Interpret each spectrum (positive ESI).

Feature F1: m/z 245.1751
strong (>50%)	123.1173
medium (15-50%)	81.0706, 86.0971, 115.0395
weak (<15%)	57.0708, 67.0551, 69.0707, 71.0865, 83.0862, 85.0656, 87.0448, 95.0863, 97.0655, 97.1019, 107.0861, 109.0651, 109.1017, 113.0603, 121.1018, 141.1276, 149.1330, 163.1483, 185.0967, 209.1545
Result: Fragments with one fitting formula: 123.1173 C9H15+, 115.0395 C5H7O3+, 113.0603 C6H9O2+, 109.1017 C8H13+, 97.1019 C7H13+, 97.0655 C6H9O+, 95.0863 C7H11+, 87.0448 C4H7O2+, 86.0971 C5H12N+, 83.0862 C6H11+, 81.0706 C6H9+, 71.0865 C5H11+, 69.0707 C5H9+, 67.0551 C5H7+, 57.0708 C4H9+. Often a marker: 86.0971 (leucine or isoleucine immonium); isomers are possible. RT 14.6 min.

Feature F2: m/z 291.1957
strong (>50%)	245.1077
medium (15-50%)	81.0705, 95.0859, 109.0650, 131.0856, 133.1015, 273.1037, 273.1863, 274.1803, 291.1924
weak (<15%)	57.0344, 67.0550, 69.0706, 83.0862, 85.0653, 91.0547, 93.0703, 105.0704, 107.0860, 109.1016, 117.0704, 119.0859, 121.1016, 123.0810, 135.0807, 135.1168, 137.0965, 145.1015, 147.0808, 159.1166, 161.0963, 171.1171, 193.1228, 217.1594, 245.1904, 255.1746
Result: The ion is C18H27O3+. Confidence 1.00. RT 14.2 min.
Assigned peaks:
57.0344 = C3H5O+
67.0550 = C5H7+
69.0706 = C5H9+
81.0705 = C6H9+
83.0862 = C6H11+
85.0653 = C5H9O+
91.0547 = C7H7+
93.0703 = C7H9+ (loss of C11H18O3)
95.0859 = C7H11+ (loss of C11H16O3)
105.0704 = C8H9+ (loss of C10H18O3)
107.0860 = C8H11+ (loss of C10H16O3)
109.0650 = C7H9O+ (loss of C11H18O2)
109.1016 = C8H13+ (loss of C10H14O3)
117.0704 = C9H9+ (loss of C9H18O3)
119.0859 = C9H11+ (loss of C9H16O3)
121.1016 = C9H13+ (loss of C9H14O3)
123.0810 = C8H11O+ (loss of C10H16O2)
131.0856 = C10H11+ (loss of C8H16O3)
133.1015 = C10H13+ (loss of C8H14O3)
135.0807 = C9H11O+ (loss of C9H16O2)
135.1168 = C10H15+ (loss of C8H12O3)
137.0965 = C9H13O+ (loss of C9H14O2)
145.1015 = C11H13+ (loss of C7H14O3)
147.0808 = C10H11O+ (loss of C8H16O2)
159.1166 = C12H15+ (loss of C6H12O3)
161.0963 = C11H13O+ (loss of C7H14O2)
171.1171 = C13H15+ (loss of C5H12O3)
193.1228 = C12H17O2+ (loss of C6H10O)
217.1594 = C15H21O+ (loss of C3H6O2)
245.1904 = C17H25O+ (loss of CH2O2)
255.1746 = C18H23O+ (loss of 2 H2O)
273.1863 = C18H25O2+ (loss of H2O)

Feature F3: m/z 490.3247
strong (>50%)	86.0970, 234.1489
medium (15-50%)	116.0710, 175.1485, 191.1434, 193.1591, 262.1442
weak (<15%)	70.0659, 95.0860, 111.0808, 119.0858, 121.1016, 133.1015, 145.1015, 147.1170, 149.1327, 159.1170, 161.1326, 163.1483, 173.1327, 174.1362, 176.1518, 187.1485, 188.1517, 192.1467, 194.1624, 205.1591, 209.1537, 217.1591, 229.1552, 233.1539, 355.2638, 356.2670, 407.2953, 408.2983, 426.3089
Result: Fragments with one fitting formula: 173.1327 C13H17+, 163.1483 C12H19+, 161.1326 C12H17+, 159.1170 C12H15+, 149.1327 C11H17+, 147.1170 C11H15+, 145.1015 C11H13+, 133.1015 C10H13+, 121.1016 C9H13+, 119.0858 C9H11+, 116.0710 C5H10NO2+, 95.0860 C7H11+, 86.0970 C5H12N+. Often a marker: 86.0970 (leucine or isoleucine immonium); isomers are possible. RT 13.5 min.

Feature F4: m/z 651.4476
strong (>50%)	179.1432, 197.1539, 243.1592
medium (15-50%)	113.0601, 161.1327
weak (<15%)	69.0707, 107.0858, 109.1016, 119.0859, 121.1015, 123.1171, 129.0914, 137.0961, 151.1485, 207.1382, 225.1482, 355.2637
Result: Tentative composition C37H63O9+. Confidence 0.78. RT 13.2 min.
Assigned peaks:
69.0707 = C5H9+
113.0601 = C6H9O2+
121.1015 = C9H13+
123.1171 = C9H15+
151.1485 = C11H19+
161.1327 = C12H17+
179.1432 = C12H19O+
197.1539 = C12H21O2+
207.1382 = C13H19O2+
243.1592 = C13H23O4+
355.2637 = C24H35O2+

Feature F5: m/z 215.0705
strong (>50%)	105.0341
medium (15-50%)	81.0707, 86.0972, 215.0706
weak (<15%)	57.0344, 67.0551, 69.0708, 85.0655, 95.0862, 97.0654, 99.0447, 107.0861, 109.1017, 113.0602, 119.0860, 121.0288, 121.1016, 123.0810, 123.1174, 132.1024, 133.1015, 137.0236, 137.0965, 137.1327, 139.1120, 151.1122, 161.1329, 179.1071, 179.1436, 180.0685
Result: Fragments with one fitting formula: 95.0862 C7H11+, 86.0972 C5H12N+, 81.0707 C6H9+, 69.0708 C5H9+, 67.0551 C5H7+, 57.0344 C3H5O+. Often a marker: 86.0972 (leucine or isoleucine immonium); isomers are possible. RT 12.6 min.

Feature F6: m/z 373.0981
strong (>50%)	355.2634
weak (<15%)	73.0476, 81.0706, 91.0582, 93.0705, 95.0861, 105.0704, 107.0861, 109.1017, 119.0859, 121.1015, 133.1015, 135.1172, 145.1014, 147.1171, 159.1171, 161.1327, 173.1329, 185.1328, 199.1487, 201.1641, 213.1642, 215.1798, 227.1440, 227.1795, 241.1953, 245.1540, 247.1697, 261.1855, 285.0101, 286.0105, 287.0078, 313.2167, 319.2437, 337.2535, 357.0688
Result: Fragments with one fitting formula: 161.1327 C12H17+, 159.1171 C12H15+, 147.1171 C11H15+, 145.1014 C11H13+, 107.0861 C8H11+, 81.0706 C6H9+. RT 12.8 min.

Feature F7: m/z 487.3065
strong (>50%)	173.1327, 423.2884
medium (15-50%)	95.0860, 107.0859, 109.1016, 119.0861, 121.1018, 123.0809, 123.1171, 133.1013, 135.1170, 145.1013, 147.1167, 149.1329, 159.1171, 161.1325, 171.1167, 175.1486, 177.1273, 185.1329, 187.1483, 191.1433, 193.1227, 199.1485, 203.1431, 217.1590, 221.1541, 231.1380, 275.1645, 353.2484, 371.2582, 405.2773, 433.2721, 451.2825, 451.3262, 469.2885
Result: Tentative composition C29H43O6+. Confidence 0.83. RT 14.7 min.
Assigned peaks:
95.0860 = C7H11+
107.0859 = C8H11+
109.1016 = C8H13+
119.0861 = C9H11+
121.1018 = C9H13+
123.0809 = C8H11O+
123.1171 = C9H15+
133.1013 = C10H13+
135.1170 = C10H15+
145.1013 = C11H13+
147.1167 = C11H15+
149.1329 = C11H17+
159.1171 = C12H15+
161.1325 = C12H17+
171.1167 = C13H15+
173.1327 = C13H17+
175.1486 = C13H19+
177.1273 = C12H17O+
185.1329 = C14H17+
187.1483 = C14H19+
191.1433 = C13H19O+
193.1227 = C12H17O2+
199.1485 = C15H19+
203.1431 = C14H19O+
217.1590 = C15H21O+
221.1541 = C14H21O2+
231.1380 = C15H19O2+
275.1645 = C17H23O3+
353.2484 = C24H33O2+ (loss of C5H10O4)
371.2582 = C24H35O3+ (loss of C5H8O3)

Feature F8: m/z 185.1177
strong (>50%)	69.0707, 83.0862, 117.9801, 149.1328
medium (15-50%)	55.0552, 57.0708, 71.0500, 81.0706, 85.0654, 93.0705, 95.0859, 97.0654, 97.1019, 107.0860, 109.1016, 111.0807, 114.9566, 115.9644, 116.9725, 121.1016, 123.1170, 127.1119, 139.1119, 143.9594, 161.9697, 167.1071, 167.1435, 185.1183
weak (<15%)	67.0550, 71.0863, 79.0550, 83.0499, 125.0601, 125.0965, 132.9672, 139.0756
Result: Likely formula C10H16O3 ([M+H]+, ion C10H17O3+). Confidence 0.93. RT 14.8 min.
Assigned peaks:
55.0552 = C4H7+ (loss of C6H10O3)
57.0708 = C4H9+ (loss of C6H8O3)
67.0550 = C5H7+ (loss of C5H10O3)
69.0707 = C5H9+ (loss of C5H8O3)
71.0500 = C4H7O+ (loss of C6H10O2)
71.0863 = C5H11+ (loss of C5H6O3)
79.0550 = C6H7+ (loss of C4H10O3)
81.0706 = C6H9+ (loss of C4H8O3)
83.0499 = C5H7O+ (loss of C5H10O2)
83.0862 = C6H11+ (loss of C4H6O3)
85.0654 = C5H9O+ (loss of C5H8O2)
93.0705 = C7H9+ (loss of C3H8O3)
95.0859 = C7H11+ (loss of C3H6O3)
97.0654 = C6H9O+ (loss of C4H8O2)
97.1019 = C7H13+ (loss of C3H4O3)
107.0860 = C8H11+ (loss of C2H6O3)
109.1016 = C8H13+ (loss of C2H4O3)
111.0807 = C7H11O+ (loss of C3H6O2)
121.1016 = C9H13+ (loss of CH2O2 + H2O)
123.1170 = C9H15+ (loss of CH2O3)
125.0601 = C7H9O2+ (loss of C3H8O)
125.0965 = C8H13O+ (loss of C2H4O2)
127.1119 = C8H15O+ (loss of C2H2O2)
139.0756 = C8H11O2+ (loss of C2H6O)
139.1119 = C9H15O+ (loss of CH2O2)
167.1071 = C10H15O2+ (loss of H2O)
185.1183 = precursor

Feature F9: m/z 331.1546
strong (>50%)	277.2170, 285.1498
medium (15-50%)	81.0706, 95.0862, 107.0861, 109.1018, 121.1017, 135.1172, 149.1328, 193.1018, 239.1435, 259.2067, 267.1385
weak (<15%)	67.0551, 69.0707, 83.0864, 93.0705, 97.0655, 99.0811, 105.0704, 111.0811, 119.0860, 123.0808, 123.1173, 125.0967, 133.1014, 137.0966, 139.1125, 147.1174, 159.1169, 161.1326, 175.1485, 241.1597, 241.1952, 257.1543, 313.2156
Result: Likely formula C19H22O5 ([M+H]+, ion C19H23O5+). Confidence 0.82. RT 12.3 min.
Assigned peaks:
67.0551 = C5H7+
69.0707 = C5H9+
81.0706 = C6H9+
83.0864 = C6H11+
93.0705 = C7H9+
95.0862 = C7H11+
97.0655 = C6H9O+
99.0811 = C6H11O+
105.0704 = C8H9+
107.0861 = C8H11+
109.1018 = C8H13+
111.0811 = C7H11O+
119.0860 = C9H11+
121.1017 = C9H13+
123.0808 = C8H11O+
123.1173 = C9H15+
125.0967 = C8H13O+
133.1014 = C10H13+ (loss of C9H10O5)
135.1172 = C10H15+ (loss of C9H8O5)
137.0966 = C9H13O+ (loss of C10H10O4)
139.1125 = C9H15O+ (loss of C10H8O4)
147.1174 = C11H15+ (loss of C8H8O5)
149.1328 = C11H17+ (loss of C8H6O5)
159.1169 = C12H15+ (loss of C7H8O5)
161.1326 = C12H17+ (loss of C7H6O5)
175.1485 = C13H19+ (loss of C6H4O5)
193.1018 = C15H13+ (loss of C4H10O5)
239.1435 = C17H19O+ (loss of C2H4O4)
241.1597 = C17H21O+ (loss of C2H2O4)
257.1543 = C17H21O2+ (loss of C2H2O3)
267.1385 = C18H19O2+ (loss of CH2O2 + H2O)
285.1498 = C18H21O3+ (loss of CH2O2)

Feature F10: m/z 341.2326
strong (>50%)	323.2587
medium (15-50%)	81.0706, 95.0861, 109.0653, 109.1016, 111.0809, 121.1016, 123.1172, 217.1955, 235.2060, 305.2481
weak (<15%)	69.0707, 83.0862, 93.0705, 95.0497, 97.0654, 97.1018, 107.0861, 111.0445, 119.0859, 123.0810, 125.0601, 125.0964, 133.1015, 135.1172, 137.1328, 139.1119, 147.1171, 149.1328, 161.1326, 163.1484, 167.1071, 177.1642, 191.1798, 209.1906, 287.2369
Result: Likely formula C19H32O5 ([M+H]+, ion C19H33O5+). Confidence 0.72. RT 12.9 min.
Assigned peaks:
69.0707 = C5H9+
81.0706 = C6H9+
83.0862 = C6H11+
93.0705 = C7H9+
95.0497 = C6H7O+
95.0861 = C7H11+
97.0654 = C6H9O+
97.1018 = C7H13+
107.0861 = C8H11+
109.0653 = C7H9O+
109.1016 = C8H13+
111.0445 = C6H7O2+
111.0809 = C7H11O+
119.0859 = C9H11+
121.1016 = C9H13+
123.0810 = C8H11O+
123.1172 = C9H15+
125.0601 = C7H9O2+
125.0964 = C8H13O+
133.1015 = C10H13+
135.1172 = C10H15+
137.1328 = C10H17+
139.1119 = C9H15O+
147.1171 = C11H15+ (loss of C8H18O5)
149.1328 = C11H17+ (loss of C8H16O5)
161.1326 = C12H17+ (loss of C7H16O5)
163.1484 = C12H19+ (loss of C7H14O5)
167.1071 = C10H15O2+ (loss of C9H18O3)
177.1642 = C13H21+ (loss of C6H12O5)
191.1798 = C14H23+ (loss of C5H10O5)
209.1906 = C14H25O+ (loss of C5H8O4)
217.1955 = C16H25+ (loss of C3H8O5)
235.2060 = C16H27O+ (loss of C3H6O4)

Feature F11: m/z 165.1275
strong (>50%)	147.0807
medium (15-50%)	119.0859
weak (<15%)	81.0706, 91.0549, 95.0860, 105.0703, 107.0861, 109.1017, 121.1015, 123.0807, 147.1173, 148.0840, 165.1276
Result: The ion is C11H17O+. RT 14.2 min.

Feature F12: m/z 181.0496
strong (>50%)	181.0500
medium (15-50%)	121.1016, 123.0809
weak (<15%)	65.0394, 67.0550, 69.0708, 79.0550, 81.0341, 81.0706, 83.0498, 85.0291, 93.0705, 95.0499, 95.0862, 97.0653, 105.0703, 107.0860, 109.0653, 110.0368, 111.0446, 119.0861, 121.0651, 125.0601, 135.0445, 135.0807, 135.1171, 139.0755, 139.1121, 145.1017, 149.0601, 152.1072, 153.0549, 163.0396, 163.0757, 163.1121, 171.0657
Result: The ion is C9H9O4+. RT 12.1 min.

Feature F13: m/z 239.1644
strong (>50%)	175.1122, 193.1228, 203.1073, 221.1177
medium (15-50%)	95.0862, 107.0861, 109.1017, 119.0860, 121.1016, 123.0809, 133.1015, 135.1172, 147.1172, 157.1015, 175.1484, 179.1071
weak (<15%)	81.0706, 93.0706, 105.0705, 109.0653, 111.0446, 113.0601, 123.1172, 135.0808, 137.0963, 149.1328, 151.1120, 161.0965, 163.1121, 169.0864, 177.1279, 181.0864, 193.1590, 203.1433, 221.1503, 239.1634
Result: The ion is C14H23O3+. Confidence 1.00. RT 12.9 min.
Assigned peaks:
81.0706 = C6H9+ (loss of C8H14O3)
93.0706 = C7H9+ (loss of C7H14O3)
95.0862 = C7H11+ (loss of C7H12O3)
105.0705 = C8H9+ (loss of C6H14O3)
107.0861 = C8H11+ (loss of C6H12O3)
109.0653 = C7H9O+ (loss of C7H14O2)
109.1017 = C8H13+ (loss of C6H10O3)
111.0446 = C6H7O2+ (loss of C8H16O)
113.0601 = C6H9O2+ (loss of C8H14O)
119.0860 = C9H11+ (loss of C5H12O3)
121.1016 = C9H13+ (loss of C5H10O3)
123.0809 = C8H11O+ (loss of C6H12O2)
123.1172 = C9H15+ (loss of C5H8O3)
133.1015 = C10H13+ (loss of C4H10O3)
135.0808 = C9H11O+ (loss of C5H12O2)
135.1172 = C10H15+ (loss of C4H8O3)
137.0963 = C9H13O+ (loss of C5H10O2)
147.1172 = C11H15+ (loss of C3H8O3)
149.1328 = C11H17+ (loss of C3H6O3)
151.1120 = C10H15O+ (loss of C4H8O2)
157.1015 = C12H13+ (loss of C2H10O3)
161.0965 = C11H13O+ (loss of C3H10O2)
163.1121 = C11H15O+ (loss of C3H8O2)
169.0864 = C9H13O3+ (loss of C5H10)
175.1122 = C12H15O+ (loss of C2H8O2)
175.1484 = C13H19+ (loss of CH2O2 + H2O)
177.1279 = C12H17O+ (loss of C2H6O2)
179.1071 = C11H15O2+ (loss of C3H8O)
181.0864 = C10H13O3+ (loss of C4H10)
193.1228 = C12H17O2+ (loss of C2H6O)
193.1590 = C13H21O+ (loss of CH2O2)
203.1433 = C14H19O+ (loss of 2 H2O)
239.1634 = precursor

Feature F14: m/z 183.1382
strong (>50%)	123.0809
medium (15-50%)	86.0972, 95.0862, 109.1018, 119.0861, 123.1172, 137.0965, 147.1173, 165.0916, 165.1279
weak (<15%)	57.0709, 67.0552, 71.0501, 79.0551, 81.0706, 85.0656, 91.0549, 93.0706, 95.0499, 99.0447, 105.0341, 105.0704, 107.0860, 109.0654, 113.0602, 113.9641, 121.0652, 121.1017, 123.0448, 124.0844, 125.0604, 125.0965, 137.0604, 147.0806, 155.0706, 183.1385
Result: Mass differences fit H2O to 165.1279, 2 H2O to 147.1173, C2H6O to 137.0965, C2H4O2 to 123.1172. Fragments with one fitting formula: 123.1172 C9H15+, 123.0809 C8H11O+, 121.1017 C9H13+, 113.0602 C6H9O2+, 109.1018 C8H13+, 109.0654 C7H9O+, 107.0860 C8H11+, 95.0862 C7H11+, 95.0499 C6H7O+, 93.0706 C7H9+, 81.0706 C6H9+, 67.0552 C5H7+. RT 11.8 min.

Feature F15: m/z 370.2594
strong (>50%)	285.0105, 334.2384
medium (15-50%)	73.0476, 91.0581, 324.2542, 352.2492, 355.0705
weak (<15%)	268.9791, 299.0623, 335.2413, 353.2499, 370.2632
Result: The ion is C20H36NO5+. This scan alone may not settle the call. Confidence 0.98. RT 12.7 min.
Assigned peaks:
324.2542 = C19H34NO3+ (loss of CH2O2)
334.2384 = C20H32NO3+ (loss of 2 H2O)
352.2492 = C20H34NO4+ (loss of H2O)
370.2632 = precursor

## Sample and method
Source: Mus musculus
Mass spectrometer: Q-Exactive
Study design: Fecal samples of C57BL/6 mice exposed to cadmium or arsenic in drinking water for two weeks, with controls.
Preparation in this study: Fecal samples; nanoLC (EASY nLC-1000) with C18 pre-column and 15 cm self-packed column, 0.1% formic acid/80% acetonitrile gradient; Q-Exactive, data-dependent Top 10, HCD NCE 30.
Medium: drinking water
Strain: C57BL/6
Material: feces
Method: nanoLC Q-Exactive positive DDA
Time: 2 weeks exposure
Data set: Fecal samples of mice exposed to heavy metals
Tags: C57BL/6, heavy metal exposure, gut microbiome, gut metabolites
